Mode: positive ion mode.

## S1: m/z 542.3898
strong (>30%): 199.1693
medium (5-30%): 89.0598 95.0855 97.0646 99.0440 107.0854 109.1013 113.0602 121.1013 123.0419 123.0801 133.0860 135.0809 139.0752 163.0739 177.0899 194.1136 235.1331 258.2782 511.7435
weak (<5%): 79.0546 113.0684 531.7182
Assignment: [M+NH4]+ of C26H52O10; best candidate, uncertain: CCCCCCCCCC(=O)OCCOCCOCCOCCOCCOCCOCCOCCO. Confidence 0.70. tR 605 s.
Structure candidates for C26H52O10 [M+NH4]+, most likely first: CCCCCCCCCC(=O)OCCOCCOCCOCCOCCOCCOCCOCCO 70%; something else 30%
Peak formulas, by exact mass: 79.0546 = C6H7+; 89.0598 = C4H9O2+; 95.0855 = C7H11+; 97.0646 = C6H9O+; 99.0440 = C5H7O2+; 107.0854 = C8H11+; 109.1013 = C8H13+; 113.0602 = C6H9O2+; 121.1013 = C9H13+; 133.0860 = C6H13O3+; 135.0809 = C9H11O+; 139.0752 = C8H11O2+; 199.1693 = C12H23O2+; 235.1331 = C14H19O3+

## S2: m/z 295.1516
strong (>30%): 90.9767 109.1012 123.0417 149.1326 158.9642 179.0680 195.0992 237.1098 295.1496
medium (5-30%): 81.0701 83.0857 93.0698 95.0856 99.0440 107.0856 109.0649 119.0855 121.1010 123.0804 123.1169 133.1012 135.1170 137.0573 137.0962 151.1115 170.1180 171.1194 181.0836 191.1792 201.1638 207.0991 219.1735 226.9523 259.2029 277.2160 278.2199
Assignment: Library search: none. No confident formula. By mass alone: 170.1180 C9H16NO2+, 151.1115 C10H15O+, 149.1326 C11H17+, 137.0962 C9H13O+, 135.1170 C10H15+, 133.1012 C10H13+, 123.1169 C9H15+, 121.1010 C9H13+, 119.0855 C9H11+, 109.1012 C8H13+, 109.0649 C7H9O+, 107.0856 C8H11+, 99.0440 C5H7O2+, 95.0856 C7H11+, 93.0698 C7H9+, 83.0857 C6H11+, 81.0701 C6H9+. tR 608 s.

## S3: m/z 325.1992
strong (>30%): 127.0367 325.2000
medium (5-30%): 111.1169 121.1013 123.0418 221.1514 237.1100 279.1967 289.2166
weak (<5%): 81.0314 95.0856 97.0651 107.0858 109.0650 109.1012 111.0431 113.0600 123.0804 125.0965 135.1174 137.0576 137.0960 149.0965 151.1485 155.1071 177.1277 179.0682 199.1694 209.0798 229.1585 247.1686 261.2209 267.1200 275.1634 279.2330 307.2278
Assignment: Ion C16H30NaO5+, likely [M+Na]+ of C16H30O5; structure open. This scan alone may not settle the call. Confidence 0.80. tR 601 s.
Peak formulas, by exact mass: 81.0314 = C3H6NaO+; 95.0856 = C7H11+; 97.0651 = C6H9O+; 107.0858 = C8H11+; 109.0650 = C7H9O+; 109.1012 = C8H13+; 111.1169 = C8H15+; 113.0600 = C6H9O2+; 121.1013 = C9H13+; 123.0418 = C5H8NaO2+; 125.0965 = C8H13O+; 127.0367 = C4H8NaO3+; 135.1174 = C10H15+; 137.0576 = C6H10NaO2+; 137.0960 = C9H13O+; 149.0965 = C10H13O+; 151.1485 = C11H19+; 155.1071 = C9H15O2+; 177.1277 = C12H17O+; 179.0682 = C8H12NaO3+; 199.1694 = C12H23O2+; 221.1514 = C12H22NaO2+; 229.1585 = C16H21O+; 237.1100 = C11H18NaO4+; 247.1686 = C16H23O2+; 267.1200 = C12H20NaO5+; 325.2000 = precursor

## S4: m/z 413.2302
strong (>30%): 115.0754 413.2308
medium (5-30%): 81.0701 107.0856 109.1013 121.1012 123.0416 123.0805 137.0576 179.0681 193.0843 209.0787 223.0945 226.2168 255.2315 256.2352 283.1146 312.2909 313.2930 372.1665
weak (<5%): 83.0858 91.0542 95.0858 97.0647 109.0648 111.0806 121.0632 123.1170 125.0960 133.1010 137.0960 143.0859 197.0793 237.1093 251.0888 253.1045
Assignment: Ion formula probably C23H34NaO5+. Confidence 0.56. tR 612 s.
Peak formulas, by exact mass: 81.0701 = C6H9+; 83.0858 = C6H11+; 91.0542 = C7H7+; 95.0858 = C7H11+; 97.0647 = C6H9O+; 107.0856 = C8H11+; 109.0648 = C7H9O+; 109.1013 = C8H13+; 115.0754 = C6H11O2+; 121.0632 = C6H10NaO+; 121.1012 = C9H13+; 123.0416 = C5H8NaO2+; 137.0576 = C6H10NaO2+; 137.0960 = C9H13O+; 179.0681 = C8H12NaO3+; 193.0843 = C9H14NaO3+; 197.0793 = C8H14NaO4+; 209.0787 = C9H14NaO4+; 223.0945 = C10H16NaO4+; 237.1093 = C11H18NaO4+; 251.0888 = C11H16NaO5+; 255.2315 = C16H31O2+; 413.2308 = precursor

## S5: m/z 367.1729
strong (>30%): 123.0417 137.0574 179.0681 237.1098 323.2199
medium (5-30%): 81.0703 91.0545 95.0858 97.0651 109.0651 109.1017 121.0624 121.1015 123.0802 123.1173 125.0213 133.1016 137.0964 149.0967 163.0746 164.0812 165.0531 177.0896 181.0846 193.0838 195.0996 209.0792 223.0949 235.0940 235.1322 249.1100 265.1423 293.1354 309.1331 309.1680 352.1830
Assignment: Ion C17H28NaO7+, likely [M+Na]+ of C17H28O7; structure open. Confidence 0.81. tR 621 s.
Peak formulas, by exact mass: 81.0703 = C6H9+; 91.0545 = C7H7+; 95.0858 = C7H11+; 97.0651 = C6H9O+; 109.0651 = C7H9O+; 109.1017 = C8H13+; 121.0624 = C6H10NaO+; 121.1015 = C9H13+; 123.0417 = C5H8NaO2+; 123.1173 = C9H15+; 125.0213 = C4H6NaO3+; 133.1016 = C10H13+; 137.0574 = C6H10NaO2+; 137.0964 = C9H13O+; 149.0967 = C10H13O+; 163.0746 = C10H11O2+; 165.0531 = C7H10NaO3+; 177.0896 = C9H14NaO2+; 179.0681 = C8H12NaO3+; 181.0846 = C8H14NaO3+; 193.0838 = C9H14NaO3+; 195.0996 = C9H16NaO3+; 209.0792 = C9H14NaO4+; 223.0949 = C10H16NaO4+; 235.0940 = C11H16NaO4+; 235.1322 = C14H19O3+; 237.1098 = C11H18NaO4+; 249.1100 = C12H18NaO4+; 293.1354 = C14H22NaO5+; 309.1680 = C15H26NaO5+

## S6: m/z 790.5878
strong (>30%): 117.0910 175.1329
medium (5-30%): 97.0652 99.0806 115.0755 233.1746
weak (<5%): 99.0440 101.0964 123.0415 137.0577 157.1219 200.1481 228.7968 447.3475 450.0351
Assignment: Likely CC(O)COC(C)COC(C)COC(C)COC(C)COC(C)COC(C)COC(C)COC(C)COC(C)COC(C)COC(C)COC(C)CO (C39H80O14, [M+NH4]+). Confidence 0.75. tR 607 s.
Structure candidates for C39H80O14 [M+NH4]+, most likely first: CC(O)COC(C)COC(C)COC(C)COC(C)COC(C)COC(C)COC(C)COC(C)COC(C)COC(C)COC(C)COC(C)CO 75%; something else 25%
Peak formulas, by exact mass: 97.0652 = C6H9O+; 99.0440 = C5H7O2+; 99.0806 = C6H11O+; 101.0964 = C6H13O+; 115.0755 = C6H11O2+; 117.0910 = C6H13O2+; 175.1329 = C9H19O3+; 233.1746 = C12H25O4+

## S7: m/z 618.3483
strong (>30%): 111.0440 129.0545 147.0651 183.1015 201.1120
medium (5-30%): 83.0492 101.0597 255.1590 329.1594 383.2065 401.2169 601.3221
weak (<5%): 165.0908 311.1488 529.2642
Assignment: Likely (AA-BD)3 cyclic, O=C1CCCCC(=O)OCCCCOC(=O)CCCCC(=O)OCCCCOC(=O)CCCCC(=O)OCCCCO1 (C30H48O12, [M+NH4]+). Class: Carboxylic acids and derivatives. Confidence 0.82. tR 614 s.
Structure candidates for C30H48O12 [M+NH4]+, most likely first: (AA-BD)3 cyclic, O=C1CCCCC(=O)OCCCCOC(=O)CCCCC(=O)OCCCCOC(=O)CCCCC(=O)OCCCCO1 82%; something else 18%
Peak formulas, by exact mass: 83.0492 = C5H7O+; 101.0597 = C5H9O2+; 111.0440 = C6H7O2+; 129.0545 = C6H9O3+; 147.0651 = C6H11O4+; 183.1015 = C10H15O3+; 201.1120 = C10H17O4+; 255.1590 = C14H23O4+; 329.1594 = C16H25O7+; 383.2065 = C20H31O7+; 401.2169 = C20H33O8+; 529.2642 = C26H41O11+; 601.3221 = C30H49O12+

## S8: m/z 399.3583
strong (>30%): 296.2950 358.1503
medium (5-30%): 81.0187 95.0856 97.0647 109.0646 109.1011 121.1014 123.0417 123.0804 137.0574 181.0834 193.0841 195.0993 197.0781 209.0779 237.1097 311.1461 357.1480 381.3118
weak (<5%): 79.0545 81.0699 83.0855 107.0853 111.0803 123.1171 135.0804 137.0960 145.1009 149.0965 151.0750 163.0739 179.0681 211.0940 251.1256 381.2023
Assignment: Ion C23H47N2O3+, likely [M+H]+ of C23H46N2O3; structure open. Confidence 0.77. tR 613 s.
Structure candidates for C23H46N2O3 [M+H]+, most likely first: pendecamaine, CCCCCCCCCCCCCCCC(=O)NCCC[N+](C)(C)CC(=O)[O-] 50%; something else 50%
Peak formulas, by exact mass: 95.0856 = C7H11+; 97.0647 = C6H9O+; 107.0853 = C8H11+; 109.0646 = C7H9O+; 109.1011 = C8H13+; 121.1014 = C9H13+; 123.1171 = C9H15+; 137.0960 = C9H13O+; 151.0750 = C9H11O2+; 296.2950 = C19H38NO+

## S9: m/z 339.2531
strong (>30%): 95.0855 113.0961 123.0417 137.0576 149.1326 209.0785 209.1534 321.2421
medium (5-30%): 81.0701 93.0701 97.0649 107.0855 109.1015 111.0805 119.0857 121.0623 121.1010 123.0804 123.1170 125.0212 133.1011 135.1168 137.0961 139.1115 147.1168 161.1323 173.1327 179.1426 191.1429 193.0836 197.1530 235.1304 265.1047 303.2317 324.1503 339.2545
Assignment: Composition C20H35O4+; not identified further. Confidence 1.00. tR 613 s.
Peak formulas, by exact mass: 81.0701 = C6H9+; 93.0701 = C7H9+; 95.0855 = C7H11+; 97.0649 = C6H9O+; 107.0855 = C8H11+; 109.1015 = C8H13+; 111.0805 = C7H11O+; 113.0961 = C7H13O+; 119.0857 = C9H11+; 121.1010 = C9H13+; 123.1170 = C9H15+; 133.1011 = C10H13+; 135.1168 = C10H15+; 137.0961 = C9H13O+; 139.1115 = C9H15O+; 147.1168 = C11H15+; 149.1326 = C11H17+; 161.1323 = C12H17+; 173.1327 = C13H17+; 179.1426 = C12H19O+; 191.1429 = C13H19O+; 197.1530 = C12H21O2+; 209.1534 = C13H21O2+; 303.2317 = C20H31O2+; 321.2421 = C20H33O3+; 339.2545 = precursor

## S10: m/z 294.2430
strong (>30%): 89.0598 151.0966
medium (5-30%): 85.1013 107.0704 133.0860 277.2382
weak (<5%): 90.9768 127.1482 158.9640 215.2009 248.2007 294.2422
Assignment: Composition C18H32NO2+; not identified further. This scan alone may not settle the call. tR 602 s.

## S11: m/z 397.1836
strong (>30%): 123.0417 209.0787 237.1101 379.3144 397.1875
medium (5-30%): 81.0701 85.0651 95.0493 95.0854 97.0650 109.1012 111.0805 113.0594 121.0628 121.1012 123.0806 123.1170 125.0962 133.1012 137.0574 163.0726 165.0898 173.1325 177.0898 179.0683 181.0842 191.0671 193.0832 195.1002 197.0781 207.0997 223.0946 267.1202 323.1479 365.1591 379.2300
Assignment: Ion C18H30NaO8+, likely [M+Na]+ of C18H30O8; structure open. Confidence 0.88. tR 619 s.
Peak formulas, by exact mass: 81.0701 = C6H9+; 85.0651 = C5H9O+; 95.0493 = C6H7O+; 95.0854 = C7H11+; 97.0650 = C6H9O+; 109.1012 = C8H13+; 111.0805 = C7H11O+; 113.0594 = C6H9O2+; 121.0628 = C6H10NaO+; 121.1012 = C9H13+; 123.0417 = C5H8NaO2+; 123.1170 = C9H15+; 125.0962 = C8H13O+; 133.1012 = C10H13+; 137.0574 = C6H10NaO2+; 163.0726 = C8H12NaO2+; 173.1325 = C13H17+; 179.0683 = C8H12NaO3+; 181.0842 = C8H14NaO3+; 191.0671 = C9H12NaO3+; 193.0832 = C9H14NaO3+; 195.1002 = C9H16NaO3+; 197.0781 = C8H14NaO4+; 207.0997 = C10H16NaO3+; 209.0787 = C9H14NaO4+; 223.0946 = C10H16NaO4+; 237.1101 = C11H18NaO4+; 267.1202 = C12H20NaO5+; 397.1875 = precursor

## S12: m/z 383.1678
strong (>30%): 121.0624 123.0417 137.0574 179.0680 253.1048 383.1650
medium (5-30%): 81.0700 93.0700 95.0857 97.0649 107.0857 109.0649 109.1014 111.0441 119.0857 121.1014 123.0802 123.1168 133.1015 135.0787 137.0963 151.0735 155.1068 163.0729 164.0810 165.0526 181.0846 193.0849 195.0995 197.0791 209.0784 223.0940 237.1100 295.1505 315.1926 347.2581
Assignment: Ion formula probably C17H28NaO8+. Confidence 0.76. tR 608 s.
Peak formulas, by exact mass: 81.0700 = C6H9+; 93.0700 = C7H9+; 95.0857 = C7H11+; 97.0649 = C6H9O+; 107.0857 = C8H11+; 109.0649 = C7H9O+; 109.1014 = C8H13+; 111.0441 = C6H7O2+; 119.0857 = C9H11+; 121.0624 = C6H10NaO+; 121.1014 = C9H13+; 123.0417 = C5H8NaO2+; 123.1168 = C9H15+; 133.1015 = C10H13+; 135.0787 = C7H12NaO+; 137.0574 = C6H10NaO2+; 137.0963 = C9H13O+; 151.0735 = C7H12NaO2+; 155.1068 = C9H15O2+; 163.0729 = C8H12NaO2+; 165.0526 = C7H10NaO3+; 179.0680 = C8H12NaO3+; 181.0846 = C8H14NaO3+; 195.0995 = C9H16NaO3+; 197.0791 = C8H14NaO4+; 209.0784 = C9H14NaO4+; 223.0940 = C10H16NaO4+; 237.1100 = C11H18NaO4+; 253.1048 = C11H18NaO5+; 383.1650 = precursor

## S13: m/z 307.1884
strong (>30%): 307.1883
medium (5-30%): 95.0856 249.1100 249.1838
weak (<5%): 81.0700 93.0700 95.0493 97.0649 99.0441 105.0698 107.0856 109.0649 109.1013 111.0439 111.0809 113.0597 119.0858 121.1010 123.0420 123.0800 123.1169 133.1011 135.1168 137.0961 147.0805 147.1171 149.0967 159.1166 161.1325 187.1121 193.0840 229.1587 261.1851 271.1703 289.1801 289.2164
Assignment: Ion C16H28NaO4+, likely [M+Na]+ of C16H28O4; structure open. Confidence 0.86. tR 600 s.
Peak formulas, by exact mass: 81.0700 = C6H9+; 93.0700 = C7H9+; 95.0493 = C6H7O+; 95.0856 = C7H11+; 97.0649 = C6H9O+; 99.0441 = C5H7O2+; 105.0698 = C8H9+; 107.0856 = C8H11+; 109.0649 = C7H9O+; 109.1013 = C8H13+; 111.0439 = C6H7O2+; 111.0809 = C7H11O+; 113.0597 = C6H9O2+; 119.0858 = C9H11+; 121.1010 = C9H13+; 123.0420 = C5H8NaO2+; 123.1169 = C9H15+; 133.1011 = C10H13+; 135.1168 = C10H15+; 137.0961 = C9H13O+; 147.0805 = C10H11O+; 147.1171 = C11H15+; 149.0967 = C10H13O+; 159.1166 = C12H15+; 161.1325 = C12H17+; 187.1121 = C13H15O+; 193.0840 = C9H14NaO3+; 229.1587 = C16H21O+; 249.1100 = C12H18NaO4+; 307.1883 = precursor

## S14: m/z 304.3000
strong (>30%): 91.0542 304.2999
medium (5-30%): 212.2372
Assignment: [M]+ of C21H38N: Benzododecinium, CCCCCCCCCCCC[N+](C)(C)Cc1ccccc1, or an isomer much like it. Confidence 0.97. tR 604 s.
Structure candidates for C21H38N [M]+, most likely first: Benzododecinium, CCCCCCCCCCCC[N+](C)(C)Cc1ccccc1 97%; something else 3%
Peak formulas, by exact mass: 91.0542 = C7H7+; 212.2372 = C14H30N+; 304.2999 = precursor

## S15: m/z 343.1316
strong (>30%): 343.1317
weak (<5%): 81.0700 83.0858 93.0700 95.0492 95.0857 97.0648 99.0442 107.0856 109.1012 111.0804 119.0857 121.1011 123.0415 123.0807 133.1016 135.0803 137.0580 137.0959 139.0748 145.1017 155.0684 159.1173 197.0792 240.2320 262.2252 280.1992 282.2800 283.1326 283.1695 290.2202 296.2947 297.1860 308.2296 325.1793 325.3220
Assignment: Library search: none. No confident formula. By mass alone: 159.1173 C12H15+, 145.1017 C11H13+, 137.0959 C9H13O+, 135.0803 C9H11O+, 133.1016 C10H13+, 121.1011 C9H13+, 119.0857 C9H11+, 111.0804 C7H11O+, 109.1012 C8H13+, 107.0856 C8H11+, 99.0442 C5H7O2+, 97.0648 C6H9O+, 95.0857 C7H11+, 95.0492 C6H7O+, 93.0700 C7H9+, 83.0858 C6H11+, 81.0700 C6H9+. tR 600 s.

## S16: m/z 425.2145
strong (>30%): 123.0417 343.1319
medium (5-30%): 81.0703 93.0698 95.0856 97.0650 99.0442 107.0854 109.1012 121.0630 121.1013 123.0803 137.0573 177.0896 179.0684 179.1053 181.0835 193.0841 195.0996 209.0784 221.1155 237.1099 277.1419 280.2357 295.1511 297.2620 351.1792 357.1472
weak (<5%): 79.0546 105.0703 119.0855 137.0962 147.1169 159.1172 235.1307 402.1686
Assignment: Ion C20H34NaO8+, likely [M+Na]+ of C20H34O8; structure open. Confidence 0.89. tR 599 s.
Peak formulas, by exact mass: 79.0546 = C6H7+; 81.0703 = C6H9+; 93.0698 = C7H9+; 95.0856 = C7H11+; 97.0650 = C6H9O+; 99.0442 = C5H7O2+; 105.0703 = C8H9+; 107.0854 = C8H11+; 109.1012 = C8H13+; 119.0855 = C9H11+; 121.0630 = C6H10NaO+; 121.1013 = C9H13+; 123.0417 = C5H8NaO2+; 137.0573 = C6H10NaO2+; 137.0962 = C9H13O+; 147.1169 = C11H15+; 177.0896 = C9H14NaO2+; 179.0684 = C8H12NaO3+; 179.1053 = C9H16NaO2+; 181.0835 = C8H14NaO3+; 193.0841 = C9H14NaO3+; 195.0996 = C9H16NaO3+; 209.0784 = C9H14NaO4+; 221.1155 = C11H18NaO3+; 237.1099 = C11H18NaO4+; 277.1419 = C14H22NaO4+; 295.1511 = C14H24NaO5+

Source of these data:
Source given for the study: environmental samples
Acquired on: Q Exactive
Study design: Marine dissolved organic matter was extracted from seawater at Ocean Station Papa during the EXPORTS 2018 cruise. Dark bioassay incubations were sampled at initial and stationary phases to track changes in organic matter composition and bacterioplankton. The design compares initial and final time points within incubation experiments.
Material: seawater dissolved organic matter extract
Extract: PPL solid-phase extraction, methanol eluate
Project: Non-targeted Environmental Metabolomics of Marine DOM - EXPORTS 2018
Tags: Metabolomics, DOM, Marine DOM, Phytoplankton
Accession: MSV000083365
